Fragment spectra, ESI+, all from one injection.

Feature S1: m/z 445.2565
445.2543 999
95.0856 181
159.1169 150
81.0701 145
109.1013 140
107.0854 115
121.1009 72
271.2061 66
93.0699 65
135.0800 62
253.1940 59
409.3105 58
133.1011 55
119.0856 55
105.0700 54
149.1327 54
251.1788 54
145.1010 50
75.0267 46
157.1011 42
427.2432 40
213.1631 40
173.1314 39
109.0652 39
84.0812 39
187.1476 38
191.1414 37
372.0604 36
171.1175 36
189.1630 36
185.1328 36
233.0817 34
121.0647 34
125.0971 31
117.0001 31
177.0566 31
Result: Fragments with one fitting formula: 159.1169 C12H15+, 133.1011 C10H13+, 121.1009 C9H13+, 109.1013 C8H13+, 107.0854 C8H11+, 95.0856 C7H11+, 93.0699 C7H9+, 81.0701 C6H9+. No confident formula. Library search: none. Retention time: 4.4 min.

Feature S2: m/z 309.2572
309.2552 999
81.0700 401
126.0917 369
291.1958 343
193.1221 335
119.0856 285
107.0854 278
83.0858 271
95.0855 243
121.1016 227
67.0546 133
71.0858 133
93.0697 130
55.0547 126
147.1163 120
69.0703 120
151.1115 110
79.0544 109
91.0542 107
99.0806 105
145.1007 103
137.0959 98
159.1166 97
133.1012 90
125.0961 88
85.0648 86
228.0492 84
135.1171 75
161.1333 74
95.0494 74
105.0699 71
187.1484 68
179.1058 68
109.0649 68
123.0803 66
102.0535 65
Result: Fragments with one fitting formula: 121.1016 C9H13+, 119.0856 C9H11+, 107.0854 C8H11+, 95.0855 C7H11+, 83.0858 C6H11+, 81.0700 C6H9+, 71.0858 C5H11+, 67.0546 C5H7+. No confident formula. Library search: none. Retention time: 4.4 min.

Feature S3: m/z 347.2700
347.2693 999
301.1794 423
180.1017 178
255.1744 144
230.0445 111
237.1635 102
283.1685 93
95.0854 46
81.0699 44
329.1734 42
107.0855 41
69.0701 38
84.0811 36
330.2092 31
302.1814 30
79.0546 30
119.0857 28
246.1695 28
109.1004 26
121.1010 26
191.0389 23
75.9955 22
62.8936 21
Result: Fragments with one fitting formula: 121.1010 C9H13+, 119.0857 C9H11+, 107.0855 C8H11+, 95.0854 C7H11+, 84.0811 C5H10N+, 81.0699 C6H9+, 79.0546 C6H7+, 69.0701 C5H9+. No confident formula. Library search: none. Retention time: 4.4 min.

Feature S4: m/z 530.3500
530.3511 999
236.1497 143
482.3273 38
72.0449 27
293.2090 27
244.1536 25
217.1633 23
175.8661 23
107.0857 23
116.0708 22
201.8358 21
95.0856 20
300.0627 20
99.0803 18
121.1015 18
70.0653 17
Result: Fragments with one fitting formula: 121.1015 C9H13+, 116.0708 C5H10NO2+, 107.0857 C8H11+, 99.0803 C6H11O+, 95.0856 C7H11+, 72.0449 C3H6NO+, 70.0653 C4H8N+. No confident formula. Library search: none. Retention time: 4.4 min.

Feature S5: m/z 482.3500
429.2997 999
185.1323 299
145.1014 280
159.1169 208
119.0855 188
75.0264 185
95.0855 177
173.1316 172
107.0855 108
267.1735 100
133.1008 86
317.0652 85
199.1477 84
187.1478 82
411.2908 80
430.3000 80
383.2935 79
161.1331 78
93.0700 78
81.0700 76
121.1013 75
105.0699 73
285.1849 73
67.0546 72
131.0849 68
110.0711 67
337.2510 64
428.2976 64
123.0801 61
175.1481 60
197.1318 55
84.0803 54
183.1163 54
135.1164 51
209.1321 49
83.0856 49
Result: Fragments with one fitting formula: 159.1169 C12H15+, 145.1014 C11H13+, 133.1008 C10H13+, 119.0855 C9H11+, 107.0855 C8H11+, 95.0855 C7H11+, 93.0700 C7H9+, 81.0700 C6H9+. No confident formula. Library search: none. Retention time: 4.5 min.

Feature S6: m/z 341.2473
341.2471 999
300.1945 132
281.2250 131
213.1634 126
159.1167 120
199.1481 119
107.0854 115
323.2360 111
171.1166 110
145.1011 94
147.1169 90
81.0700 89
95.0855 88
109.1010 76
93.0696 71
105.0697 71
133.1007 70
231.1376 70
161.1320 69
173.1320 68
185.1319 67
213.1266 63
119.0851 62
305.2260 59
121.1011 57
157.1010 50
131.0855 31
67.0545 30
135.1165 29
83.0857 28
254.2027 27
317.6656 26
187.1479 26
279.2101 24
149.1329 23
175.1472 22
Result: Losses from the precursor: H2O to 323.2360, 2 H2O to 305.2260. C23H33O2+; most likely C23H36O4 as [M+H-2H2O]+. No structure assigned. Class: Steroids and steroid derivatives. Confidence 0.84. Retention time: 4.6 min.
Ranked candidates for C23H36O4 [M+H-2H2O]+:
- 0.08 CC(CC(=O)O)C1CCC2C3C=CC4CC(O)CCC4(C)C3CC(O)C12C
- 0.03 CC(CC(=O)O)C1C=CC2C3C(O)CC4CC(O)CCC4(C)C3CCC12C (in silico)
- 0.89 none of these

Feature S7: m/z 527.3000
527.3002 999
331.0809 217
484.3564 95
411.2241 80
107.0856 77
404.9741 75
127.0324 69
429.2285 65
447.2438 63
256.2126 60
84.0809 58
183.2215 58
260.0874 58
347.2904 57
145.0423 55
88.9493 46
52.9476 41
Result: Fragments with one fitting formula: 107.0856 C8H11+, 84.0809 C5H10N+. No confident formula. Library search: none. Retention time: 4.6 min.

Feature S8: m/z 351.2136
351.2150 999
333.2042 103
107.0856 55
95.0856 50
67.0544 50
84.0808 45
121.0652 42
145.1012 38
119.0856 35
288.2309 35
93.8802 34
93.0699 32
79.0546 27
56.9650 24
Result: Losses from the precursor: H2O to 333.2042. Fragments with one fitting formula: 145.1012 C11H13+, 121.0652 C8H9O+, 119.0856 C9H11+, 107.0856 C8H11+, 95.0856 C7H11+, 93.0699 C7H9+, 84.0808 C5H10N+, 67.0544 C5H7+. No confident formula. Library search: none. Retention time: 4.6 min.

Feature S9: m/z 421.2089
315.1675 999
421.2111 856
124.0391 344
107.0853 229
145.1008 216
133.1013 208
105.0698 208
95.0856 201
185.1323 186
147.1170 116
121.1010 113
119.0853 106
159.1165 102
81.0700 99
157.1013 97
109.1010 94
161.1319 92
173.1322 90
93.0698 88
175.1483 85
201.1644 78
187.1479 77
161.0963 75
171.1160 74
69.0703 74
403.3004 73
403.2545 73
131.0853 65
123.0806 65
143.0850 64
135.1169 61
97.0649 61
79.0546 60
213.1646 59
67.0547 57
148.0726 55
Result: Ion formula probably C23H30N2NaO4+. Confidence 0.61. Retention time: 4.6 min.

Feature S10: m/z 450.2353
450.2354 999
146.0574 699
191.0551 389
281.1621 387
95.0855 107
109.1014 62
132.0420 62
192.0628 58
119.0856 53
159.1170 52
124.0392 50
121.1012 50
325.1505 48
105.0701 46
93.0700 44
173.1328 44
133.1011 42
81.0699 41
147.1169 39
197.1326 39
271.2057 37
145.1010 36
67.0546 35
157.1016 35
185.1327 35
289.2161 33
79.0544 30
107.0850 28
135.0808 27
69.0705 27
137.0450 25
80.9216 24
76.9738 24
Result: Fragments with one fitting formula: 159.1170 C12H15+, 124.0392 C6H6NO2+, 121.1012 C9H13+, 119.0856 C9H11+, 109.1014 C8H13+, 105.0701 C8H9+, 95.0855 C7H11+, 93.0700 C7H9+. No confident formula. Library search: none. Retention time: 4.6 min.

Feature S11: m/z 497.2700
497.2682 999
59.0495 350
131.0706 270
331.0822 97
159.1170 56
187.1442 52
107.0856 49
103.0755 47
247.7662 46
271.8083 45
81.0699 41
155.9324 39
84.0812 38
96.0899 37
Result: Fragments with one fitting formula: 159.1170 C12H15+, 131.0706 C6H11O3+, 107.0856 C8H11+, 103.0755 C5H11O2+, 84.0812 C5H10N+, 81.0699 C6H9+, 59.0495 C3H7O+. Candidate ion formulas, none certain: C21H41N2O11+ 0.26. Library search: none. Retention time: 4.6 min.

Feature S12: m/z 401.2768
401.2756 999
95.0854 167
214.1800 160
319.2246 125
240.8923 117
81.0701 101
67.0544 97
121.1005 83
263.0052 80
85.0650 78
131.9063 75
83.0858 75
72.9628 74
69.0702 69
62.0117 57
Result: Ion formula probably C22H38N2NaO3+. This scan alone may not settle the call. Confidence 0.69. Retention time: 4.6 min.
Ranked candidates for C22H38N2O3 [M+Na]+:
- 0.10 CC(C)NC(=O)C(C)C1CCC2(C)CCC(NC(=O)C3CC3)C(C)C2C1O
- 0.05 CC(=O)NC1CCC2(C)CCC(C(C)C(=O)N3CCCCC3)C(O)C2C1C
- 0.03 CC(=O)NC1CCC2(C)CCC(C(C)C(=O)NC3CCCC3)C(O)C2C1C
- 0.82 none of these

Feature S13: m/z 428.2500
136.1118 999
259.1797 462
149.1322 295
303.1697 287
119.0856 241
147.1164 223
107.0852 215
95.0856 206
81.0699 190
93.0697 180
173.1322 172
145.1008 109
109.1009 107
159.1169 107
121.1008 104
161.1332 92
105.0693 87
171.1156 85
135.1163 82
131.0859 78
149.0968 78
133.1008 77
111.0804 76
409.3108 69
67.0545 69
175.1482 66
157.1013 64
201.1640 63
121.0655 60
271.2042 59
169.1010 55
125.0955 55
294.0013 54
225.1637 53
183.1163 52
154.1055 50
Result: Fragments with one fitting formula: 149.1322 C11H17+, 147.1164 C11H15+, 136.1118 C9H14N+, 119.0856 C9H11+, 107.0852 C8H11+, 95.0856 C7H11+, 93.0697 C7H9+, 81.0699 C6H9+. No confident formula. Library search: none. Retention time: 4.6 min.

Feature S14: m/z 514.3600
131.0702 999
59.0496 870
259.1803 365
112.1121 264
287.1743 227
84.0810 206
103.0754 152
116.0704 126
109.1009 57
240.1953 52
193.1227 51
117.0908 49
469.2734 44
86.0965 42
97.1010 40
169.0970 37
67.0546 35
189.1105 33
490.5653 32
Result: Ion formula probably C24H52NO10+. Confidence 0.82. Retention time: 4.7 min.

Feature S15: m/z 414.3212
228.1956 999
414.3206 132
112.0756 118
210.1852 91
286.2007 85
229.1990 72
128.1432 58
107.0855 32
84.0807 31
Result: Ion formula probably C23H44NO5+. This scan alone may not settle the call. Confidence 0.56. Retention time: 4.7 min.

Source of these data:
Species: Mus musculus
MS platform: Q Exactive
Preparation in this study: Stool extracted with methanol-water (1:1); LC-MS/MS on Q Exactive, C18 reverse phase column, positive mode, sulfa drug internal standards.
Run details: sleep: ad libitum; material: stool; time: surgery; treatment: BBS (control); latitude and longitude as deposited: 42.06 N, 87.67 W; method: C18 reverse phase, positive mode, Q Exactive; extract: methanol-water (1:1); strain: C57BL/6N
Data set: ONR Primary - Stool
Repository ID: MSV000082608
